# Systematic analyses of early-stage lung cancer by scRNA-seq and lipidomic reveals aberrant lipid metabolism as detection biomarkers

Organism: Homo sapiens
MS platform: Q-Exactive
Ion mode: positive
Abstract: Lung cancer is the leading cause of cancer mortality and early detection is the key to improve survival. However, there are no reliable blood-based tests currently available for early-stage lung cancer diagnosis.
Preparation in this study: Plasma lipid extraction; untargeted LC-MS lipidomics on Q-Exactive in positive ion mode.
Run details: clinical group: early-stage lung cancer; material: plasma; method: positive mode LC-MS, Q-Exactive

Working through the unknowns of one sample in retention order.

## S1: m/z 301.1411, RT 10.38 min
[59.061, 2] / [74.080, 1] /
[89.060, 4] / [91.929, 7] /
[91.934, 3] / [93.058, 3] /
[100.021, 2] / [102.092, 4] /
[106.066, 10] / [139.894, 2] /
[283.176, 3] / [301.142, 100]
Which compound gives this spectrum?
By mass alone: 106.066 C7H8N+, 89.060 C4H9O2+, 59.061 C2H7N2+. No confident formula. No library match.

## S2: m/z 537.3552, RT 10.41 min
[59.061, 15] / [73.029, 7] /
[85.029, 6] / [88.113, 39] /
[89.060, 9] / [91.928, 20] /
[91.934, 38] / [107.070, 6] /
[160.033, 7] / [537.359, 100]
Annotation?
Tentative composition C29H54KO6+. This ion alone may not settle the call. Some main peaks are unassigned, so the spectrum may be mixed.

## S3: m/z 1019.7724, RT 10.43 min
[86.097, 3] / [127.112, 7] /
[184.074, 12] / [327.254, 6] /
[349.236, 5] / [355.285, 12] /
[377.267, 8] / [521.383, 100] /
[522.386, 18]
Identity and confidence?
The ion is C58H108NaO12+. Some main peaks are unassigned, so the spectrum may be mixed.

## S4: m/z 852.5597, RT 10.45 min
[67.055, 20] C5H7+ / [69.071, 8] C5H9+ /
[71.086, 14] C5H11+ / [79.055, 5] C6H7+ /
[81.071, 24] C6H9+ / [83.086, 8] C6H11+ /
[85.102, 9] C6H13+ / [86.097, 11] /
[93.071, 4] C7H9+ / [95.086, 25] C7H11+ /
[107.086, 4] C8H11+ / [109.102, 12] C8H13+ /
[123.117, 8] C9H15+ / [125.000, 6] C2H6O4P+ /
[184.074, 51] / [185.077, 6] /
[575.505, 100] C37H67O4+ / [576.508, 33]
Identity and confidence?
The ion is C43H83NO13P+. Likely class: Glycerophospholipids. A better scan would help confirm this. (p = 0.97)

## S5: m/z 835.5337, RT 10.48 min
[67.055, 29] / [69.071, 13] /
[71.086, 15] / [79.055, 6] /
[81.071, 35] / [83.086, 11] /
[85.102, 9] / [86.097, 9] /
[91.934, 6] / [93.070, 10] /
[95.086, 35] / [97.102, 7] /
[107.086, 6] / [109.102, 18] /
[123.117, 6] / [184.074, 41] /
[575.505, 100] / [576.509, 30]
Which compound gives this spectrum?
By mass alone: 123.117 C9H15+, 109.102 C8H13+, 107.086 C8H11+, 97.102 C7H13+, 95.086 C7H11+, 93.070 C7H9+, 86.097 C5H12N+, 85.102 C6H13+, 83.086 C6H11+, 81.071 C6H9+, 79.055 C6H7+, 71.086 C5H11+, 69.071 C5H9+, 67.055 C5H7+. No confident formula. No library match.

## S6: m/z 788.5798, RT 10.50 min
[60.082, 4] C3H10N+ / [86.097, 18] C5H12N+ /
[91.931, 11] / [125.000, 9] C2H6O4P+ /
[184.074, 100] / [185.077, 5] /
[756.560, 8] C42H79NO8P+ loss of CH4O / [757.558, 4] /
[788.583, 4] C43H83NO9P+ (precursor)
Which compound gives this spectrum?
Tentative composition C43H83NO9P+.

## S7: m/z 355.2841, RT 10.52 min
[57.071, 41] C4H9+ / [59.050, 22] C3H7O+ /
[67.055, 8] C5H7+ / [71.086, 17] C5H11+ /
[81.071, 11] C6H9+ / [85.102, 9] C6H13+ /
[87.045, 11] C4H7O2+ / [91.928, 3] /
[95.086, 15] C7H11+ / [101.097, 4] /
[103.076, 100] C5H11O2+ / [104.079, 9] /
[109.102, 8] C8H13+ / [119.071, 3] /
[127.112, 16] C8H15O+ / [155.143, 12] C10H19O+ /
[175.133, 5] C9H19O3+ / [355.285, 49] C21H39O4+ (precursor)
Identity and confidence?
The ion is C21H39O4+. A better scan would help confirm this. (p = 0.96)

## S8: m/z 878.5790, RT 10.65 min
[67.055, 20] C5H7+ / [69.071, 10] C5H9+ /
[81.071, 32] C6H9+ / [83.086, 12] C6H11+ /
[86.097, 26] / [91.929, 15] /
[93.070, 10] C7H9+ / [95.086, 24] C7H11+ /
[97.102, 4] C7H13+ / [107.086, 5] C8H11+ /
[109.102, 11] C8H13+ / [121.102, 12] C9H13+ /
[125.000, 5] C2H6O4P+ / [135.118, 5] C10H15+ /
[184.074, 100] / [185.077, 5] /
[601.520, 90] C39H69O4+ / [602.524, 28]
Identity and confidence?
Tentative composition C45H85NO13P+. (p = 0.58)

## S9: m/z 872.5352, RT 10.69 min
[86.097, 25] C5H12N+ / [91.928, 4] /
[91.934, 4] / [104.108, 4] /
[125.000, 11] / [184.074, 100] /
[185.078, 4] / [872.539, 17] C47H80NNaO10P+ (precursor)
What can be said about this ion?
Tentative composition C47H80NNaO10P+. This ion alone may not settle the call. (p = 0.67)

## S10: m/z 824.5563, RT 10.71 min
[60.082, 3] / [86.097, 18] C5H12N+ /
[125.000, 10] / [184.074, 100] /
[824.558, 10] C44H84KNO8P+ (precursor)
Annotation?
Likely the lipid PC 36:2 (C44H84NO8P, [M+K]+). This ion alone may not settle the call. (p = 0.80)

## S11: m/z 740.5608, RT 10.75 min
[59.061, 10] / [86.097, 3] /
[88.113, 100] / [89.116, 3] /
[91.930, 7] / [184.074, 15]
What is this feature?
By mass alone: 88.113 C5H14N+, 59.061 C2H7N2+. No confident formula. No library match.

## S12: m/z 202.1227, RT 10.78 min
[173.084, 2] / [174.092, 45] C11H12NO+ loss of C2H4 /
[175.095, 5] / [202.123, 100] C13H16NO+ (precursor)
What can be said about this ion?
Tentatively 6-ethoxy-2,4-dimethylquinoline, CCOc1ccc2nc(C)cc(C)c2c1 (C13H15NO, [M+H]+). (p = 0.66).
Ranked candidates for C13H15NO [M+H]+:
- 66% 6-ethoxy-2,4-dimethylquinoline, CCOc1ccc2nc(C)cc(C)c2c1
- 34% something else

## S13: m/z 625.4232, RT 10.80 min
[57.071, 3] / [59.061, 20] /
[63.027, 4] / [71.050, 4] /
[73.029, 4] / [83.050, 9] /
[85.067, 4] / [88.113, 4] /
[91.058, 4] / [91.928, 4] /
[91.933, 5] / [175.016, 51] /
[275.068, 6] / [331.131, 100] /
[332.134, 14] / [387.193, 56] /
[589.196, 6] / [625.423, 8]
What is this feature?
By mass alone: 83.050 C5H7O+, 59.061 C2H7N2+. No confident formula. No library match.

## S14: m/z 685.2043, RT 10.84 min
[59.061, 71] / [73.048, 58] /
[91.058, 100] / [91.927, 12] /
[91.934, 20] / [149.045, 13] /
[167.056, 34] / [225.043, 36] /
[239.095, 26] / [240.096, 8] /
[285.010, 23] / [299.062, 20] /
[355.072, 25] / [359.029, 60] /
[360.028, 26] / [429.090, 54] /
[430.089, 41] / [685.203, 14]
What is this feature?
Reads as siloxane background ion. (p = 0.95)

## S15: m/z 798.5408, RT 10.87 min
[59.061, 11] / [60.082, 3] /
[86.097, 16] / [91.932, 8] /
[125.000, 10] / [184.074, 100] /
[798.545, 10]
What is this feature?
By mass alone: 86.097 C5H12N+, 59.061 C2H7N2+. No confident formula. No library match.
